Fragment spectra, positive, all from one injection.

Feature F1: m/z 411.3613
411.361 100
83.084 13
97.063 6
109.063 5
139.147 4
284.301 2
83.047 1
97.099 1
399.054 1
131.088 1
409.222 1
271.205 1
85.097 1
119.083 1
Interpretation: Tentative composition C29H47O+. A better scan would help confirm this. tR 9.7 min.

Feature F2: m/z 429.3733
429.373 100 C29H49O2+ precursor
165.090 73 C10H13O2+
427.302 32
205.122 25 C13H17O2+
166.091 15
177.088 12
163.110 11 C11H15O+
149.096 10 C10H13O+
219.135 9 C14H19O2+
303.234 8
191.101 6
137.093 6
85.099 6
189.125 6 C13H17O+
Interpretation: Composition C29H49O2+; not identified further. A better scan would help confirm this. Confidence 0.97. tR 9.7 min.

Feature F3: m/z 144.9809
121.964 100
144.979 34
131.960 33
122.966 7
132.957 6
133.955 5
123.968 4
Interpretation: Likely inorganic or metal-containing ion. Confidence 0.80. tR 9.7 min.

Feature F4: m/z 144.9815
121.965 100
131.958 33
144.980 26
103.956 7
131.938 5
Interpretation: Probably not a sample metabolite as such: chromium adduct ion, CrC2H7NO3+. Confidence 0.86. tR 9.8 min.

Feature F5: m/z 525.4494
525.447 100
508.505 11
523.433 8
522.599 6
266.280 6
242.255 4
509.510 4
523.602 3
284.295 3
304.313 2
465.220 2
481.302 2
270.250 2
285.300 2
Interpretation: Tentative composition C32H61O5+. Another ion of the same compound would help confirm this. tR 9.8 min.

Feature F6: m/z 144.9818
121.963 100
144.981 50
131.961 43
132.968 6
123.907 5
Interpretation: Tentative composition C5H2N2NaS+. Much of the strong signal is not assigned to this ion. tR 9.8 min.

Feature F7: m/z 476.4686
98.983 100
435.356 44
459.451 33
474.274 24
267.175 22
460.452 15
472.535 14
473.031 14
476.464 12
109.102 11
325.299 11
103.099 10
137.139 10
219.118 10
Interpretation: Not annotated. tR 9.8 min.

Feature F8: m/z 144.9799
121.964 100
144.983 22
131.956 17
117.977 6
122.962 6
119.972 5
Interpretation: Tentative composition C2H7ClO3P+. A better scan would help confirm this. Much of the strong signal is not assigned to this ion. tR 9.8 min.

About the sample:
Organism: Homo sapiens
Mass spectrometer: maXis
Preparation in this study: Dry fecal swabs extracted in 90% ethanol, resuspended in 50% methanol; reverse-phase C18 LC, positive electrospray, qTOF (maXis).
Study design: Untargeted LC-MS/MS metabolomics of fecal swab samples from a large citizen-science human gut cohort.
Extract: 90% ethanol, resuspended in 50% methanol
Clinical group: unhealthy (not otherwise specified)
Material: feces
Study: AmericanGut3K dataset
